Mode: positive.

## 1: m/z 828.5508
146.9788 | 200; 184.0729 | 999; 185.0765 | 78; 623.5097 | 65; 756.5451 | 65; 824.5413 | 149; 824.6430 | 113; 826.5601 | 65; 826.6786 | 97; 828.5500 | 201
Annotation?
Likely the lipid PC 40:9 (C48H78NO8P, [M+H]+). Estimated probability 0.76. tR 13.6 min.

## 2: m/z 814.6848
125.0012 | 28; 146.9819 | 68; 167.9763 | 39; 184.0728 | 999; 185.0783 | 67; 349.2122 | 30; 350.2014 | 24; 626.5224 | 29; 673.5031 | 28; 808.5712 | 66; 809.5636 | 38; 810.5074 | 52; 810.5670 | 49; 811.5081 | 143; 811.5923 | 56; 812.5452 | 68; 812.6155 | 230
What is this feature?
Best ion formula, uncertain: C47H94N2O6P+. What was isolated is the M+1 isotope of that ion. Estimated probability 0.56. tR 13.6 min.

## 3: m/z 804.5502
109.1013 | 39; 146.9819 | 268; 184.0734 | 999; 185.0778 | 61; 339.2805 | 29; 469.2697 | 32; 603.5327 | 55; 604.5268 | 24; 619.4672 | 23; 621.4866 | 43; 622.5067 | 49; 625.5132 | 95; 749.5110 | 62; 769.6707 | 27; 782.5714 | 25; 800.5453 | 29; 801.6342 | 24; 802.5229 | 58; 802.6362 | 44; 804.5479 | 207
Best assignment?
Likely the lipid PC 38:7 (C46H78NO8P, [M+H]+). A better scan would help confirm this. Estimated probability 0.74. tR 13.4 min.
Assigned peaks: 603.5327: C39H71O4+; 749.5110: C43H74O8P+; 804.5479: C46H79NO8P+ precursor

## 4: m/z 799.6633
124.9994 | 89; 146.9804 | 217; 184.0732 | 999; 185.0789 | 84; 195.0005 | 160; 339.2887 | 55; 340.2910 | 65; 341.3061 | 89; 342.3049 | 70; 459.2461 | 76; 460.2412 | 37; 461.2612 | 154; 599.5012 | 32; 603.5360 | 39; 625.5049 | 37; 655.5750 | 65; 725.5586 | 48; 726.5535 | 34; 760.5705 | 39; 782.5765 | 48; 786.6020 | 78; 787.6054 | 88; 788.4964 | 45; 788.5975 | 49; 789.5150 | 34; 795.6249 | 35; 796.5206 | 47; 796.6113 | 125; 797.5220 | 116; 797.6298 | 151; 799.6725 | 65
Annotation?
Likely the lipid SM 41:2;O2 (C46H91N2O6P, [M+H]+). Estimated probability 0.76. tR 13.5 min.
Assigned peaks: 655.5750: C40H80O4P+; 799.6725: C46H92N2O6P+ precursor

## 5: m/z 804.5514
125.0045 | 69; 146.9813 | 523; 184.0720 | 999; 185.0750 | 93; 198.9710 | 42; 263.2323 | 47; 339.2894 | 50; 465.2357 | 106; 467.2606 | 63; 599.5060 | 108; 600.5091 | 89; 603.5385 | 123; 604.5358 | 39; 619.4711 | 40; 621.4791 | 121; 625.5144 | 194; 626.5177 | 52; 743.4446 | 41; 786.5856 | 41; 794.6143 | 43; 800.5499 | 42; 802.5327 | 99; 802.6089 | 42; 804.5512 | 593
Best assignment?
Likely the lipid PC 38:7 (C46H78NO8P, [M+H]+). Estimated probability 0.86. tR 13.5 min.
Assigned peaks: 339.2894: C21H39O3+; 599.5060: C39H67O4+; 603.5385: C39H71O4+; 804.5512: C46H79NO8P+ precursor

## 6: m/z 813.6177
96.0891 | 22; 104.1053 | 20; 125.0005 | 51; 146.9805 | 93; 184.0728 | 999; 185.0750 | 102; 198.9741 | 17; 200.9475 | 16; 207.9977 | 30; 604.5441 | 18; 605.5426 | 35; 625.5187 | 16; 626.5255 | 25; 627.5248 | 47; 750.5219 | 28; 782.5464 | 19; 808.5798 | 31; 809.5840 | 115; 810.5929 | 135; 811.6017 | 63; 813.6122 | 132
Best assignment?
Likely the lipid PC 38:3 (C46H86NO8P, [M+H]+). What was isolated is the M+1 isotope of that ion. Estimated probability 0.78. tR 13.1 min.

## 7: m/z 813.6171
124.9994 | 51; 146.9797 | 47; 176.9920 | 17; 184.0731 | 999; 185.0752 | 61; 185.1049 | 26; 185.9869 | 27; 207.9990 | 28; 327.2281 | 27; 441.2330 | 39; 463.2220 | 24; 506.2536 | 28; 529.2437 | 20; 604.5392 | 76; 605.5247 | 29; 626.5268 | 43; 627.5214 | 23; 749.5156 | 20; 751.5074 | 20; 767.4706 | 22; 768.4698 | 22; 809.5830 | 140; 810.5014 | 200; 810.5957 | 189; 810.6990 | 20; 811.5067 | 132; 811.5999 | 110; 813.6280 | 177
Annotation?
Likely the lipid PC 38:3 (C46H86NO8P, [M+H]+). What was isolated is the M+1 isotope of that ion. Estimated probability 0.84. tR 13.4 min.

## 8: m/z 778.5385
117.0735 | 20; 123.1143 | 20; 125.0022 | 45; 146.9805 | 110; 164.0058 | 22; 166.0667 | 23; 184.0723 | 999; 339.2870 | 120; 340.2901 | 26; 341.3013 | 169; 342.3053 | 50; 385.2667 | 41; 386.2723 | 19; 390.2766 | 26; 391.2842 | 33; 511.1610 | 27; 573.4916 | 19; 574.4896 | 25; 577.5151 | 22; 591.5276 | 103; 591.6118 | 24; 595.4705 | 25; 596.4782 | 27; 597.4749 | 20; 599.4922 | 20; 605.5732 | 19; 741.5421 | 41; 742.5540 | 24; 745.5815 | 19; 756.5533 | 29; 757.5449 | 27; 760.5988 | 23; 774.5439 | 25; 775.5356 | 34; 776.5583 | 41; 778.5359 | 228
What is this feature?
Likely formula C44H76NO8P ([M+H]+, ion C44H77NO8P+). A better scan would help confirm this. Estimated probability 0.78. tR 13.6 min.
Assigned peaks: 339.2870: C21H39O3+; 341.3013: C21H41O3+; 778.5359: C44H77NO8P+ precursor

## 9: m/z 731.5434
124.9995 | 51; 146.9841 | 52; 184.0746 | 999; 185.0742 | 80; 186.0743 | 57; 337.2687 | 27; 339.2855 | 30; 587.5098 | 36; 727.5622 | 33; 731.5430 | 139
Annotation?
Likely the lipid PC 32:2 (C40H76NO8P, [M+H]+). What was isolated is the M+1 isotope of that ion. Estimated probability 0.75. tR 13.3 min.

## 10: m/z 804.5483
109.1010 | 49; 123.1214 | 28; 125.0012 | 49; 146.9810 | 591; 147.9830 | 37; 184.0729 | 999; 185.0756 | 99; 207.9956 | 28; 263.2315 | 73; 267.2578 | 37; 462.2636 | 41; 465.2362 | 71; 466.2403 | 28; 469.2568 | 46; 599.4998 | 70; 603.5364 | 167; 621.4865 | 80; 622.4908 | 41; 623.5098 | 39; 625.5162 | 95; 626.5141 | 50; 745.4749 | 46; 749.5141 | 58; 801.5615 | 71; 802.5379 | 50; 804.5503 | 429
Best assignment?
Likely the lipid PC 38:7 (C46H78NO8P, [M+H]+). A better scan would help confirm this. Estimated probability 0.88. tR 13.6 min.
Assigned peaks: 109.1010: C8H13+; 462.2636: C22H41NO7P+; 465.2362: C25H38O6P+; 603.5364: C39H71O4+; 622.4908: C37H69NO4P+; 745.4749: C43H70O8P+; 749.5141: C43H74O8P+; 804.5503: C46H79NO8P+ precursor

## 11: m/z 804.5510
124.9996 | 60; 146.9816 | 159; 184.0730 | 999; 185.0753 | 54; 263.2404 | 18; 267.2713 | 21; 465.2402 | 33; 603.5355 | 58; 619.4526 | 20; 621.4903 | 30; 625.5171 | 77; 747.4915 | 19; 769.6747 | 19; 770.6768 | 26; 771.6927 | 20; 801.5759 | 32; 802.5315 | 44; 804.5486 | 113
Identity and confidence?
Likely the lipid PC 38:7 (C46H78NO8P, [M+H]+). A better scan would help confirm this. Estimated probability 0.76. tR 13.4 min.
Assigned peaks: 603.5355: C39H71O4+; 804.5486: C46H79NO8P+ precursor

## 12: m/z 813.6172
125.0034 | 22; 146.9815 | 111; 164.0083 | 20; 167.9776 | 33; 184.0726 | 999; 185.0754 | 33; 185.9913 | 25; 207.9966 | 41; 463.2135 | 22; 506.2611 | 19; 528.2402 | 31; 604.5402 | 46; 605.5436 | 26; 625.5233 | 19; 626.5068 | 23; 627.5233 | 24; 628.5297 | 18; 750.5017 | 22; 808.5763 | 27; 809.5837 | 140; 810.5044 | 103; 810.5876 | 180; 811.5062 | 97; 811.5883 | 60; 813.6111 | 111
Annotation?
Tentatively the lipid PC 38:3 (C46H86NO8P, [M+H]+). What was isolated is the M+1 isotope of that ion. Estimated probability 0.58. tR 13.5 min.

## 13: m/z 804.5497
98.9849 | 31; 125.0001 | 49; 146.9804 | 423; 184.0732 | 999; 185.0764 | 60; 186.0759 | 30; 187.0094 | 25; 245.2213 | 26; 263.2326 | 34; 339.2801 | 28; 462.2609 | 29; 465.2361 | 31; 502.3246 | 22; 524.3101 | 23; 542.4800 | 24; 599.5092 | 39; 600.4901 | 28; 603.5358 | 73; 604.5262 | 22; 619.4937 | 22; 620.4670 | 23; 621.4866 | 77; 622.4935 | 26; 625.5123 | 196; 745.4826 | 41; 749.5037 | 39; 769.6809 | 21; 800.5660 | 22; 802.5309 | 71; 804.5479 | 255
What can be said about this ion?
Likely the lipid PC 38:7 (C46H78NO8P, [M+H]+). Estimated probability 0.90. tR 13.5 min.
Assigned peaks: 603.5358: C39H71O4+; 745.4826: C43H70O8P+; 804.5479: C46H79NO8P+ precursor

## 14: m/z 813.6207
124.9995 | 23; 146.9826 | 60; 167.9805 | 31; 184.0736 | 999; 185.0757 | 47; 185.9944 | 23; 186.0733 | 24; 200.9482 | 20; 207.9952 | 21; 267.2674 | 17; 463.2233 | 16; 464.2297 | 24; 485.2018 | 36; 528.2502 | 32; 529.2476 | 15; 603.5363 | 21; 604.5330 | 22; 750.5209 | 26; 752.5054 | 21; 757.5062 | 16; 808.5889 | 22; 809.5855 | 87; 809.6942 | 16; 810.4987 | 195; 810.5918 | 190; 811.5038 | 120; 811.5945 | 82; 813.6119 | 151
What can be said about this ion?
Likely the lipid PC 38:3 (C46H86NO8P, [M+H]+). What was isolated is the M+1 isotope of that ion. Estimated probability 0.75. tR 13.4 min.

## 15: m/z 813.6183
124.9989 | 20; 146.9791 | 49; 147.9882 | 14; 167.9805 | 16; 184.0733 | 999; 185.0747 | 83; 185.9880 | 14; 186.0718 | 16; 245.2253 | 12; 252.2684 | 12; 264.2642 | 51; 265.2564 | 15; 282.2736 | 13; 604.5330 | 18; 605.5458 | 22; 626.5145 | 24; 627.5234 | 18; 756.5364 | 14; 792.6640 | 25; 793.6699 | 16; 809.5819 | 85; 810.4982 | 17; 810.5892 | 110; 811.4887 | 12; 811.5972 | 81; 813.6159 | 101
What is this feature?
Likely the lipid PC 38:3 (C46H86NO8P, [M+H]+). What was isolated is the M+1 isotope of that ion. Estimated probability 0.79. tR 13.3 min.

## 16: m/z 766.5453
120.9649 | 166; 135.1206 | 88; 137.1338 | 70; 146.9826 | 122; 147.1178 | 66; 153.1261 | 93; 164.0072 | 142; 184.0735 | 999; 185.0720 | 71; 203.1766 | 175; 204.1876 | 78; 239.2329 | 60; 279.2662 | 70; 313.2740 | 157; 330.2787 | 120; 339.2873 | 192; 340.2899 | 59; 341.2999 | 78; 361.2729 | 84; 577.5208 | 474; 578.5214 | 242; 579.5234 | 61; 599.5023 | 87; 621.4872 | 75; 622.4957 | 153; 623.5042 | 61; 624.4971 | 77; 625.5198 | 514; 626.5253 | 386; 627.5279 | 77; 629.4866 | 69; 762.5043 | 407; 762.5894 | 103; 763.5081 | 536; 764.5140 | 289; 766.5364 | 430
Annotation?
No formula scored well. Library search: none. tR 13.3 min.

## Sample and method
Source: Homo sapiens
Acquired on: maXis
Clinical group: cystic fibrosis
Extract: ethyl acetate:methanol:water 2:2:1
Material: lung tissue
Project: Cystic Fibrosis Human lung tissue
Repository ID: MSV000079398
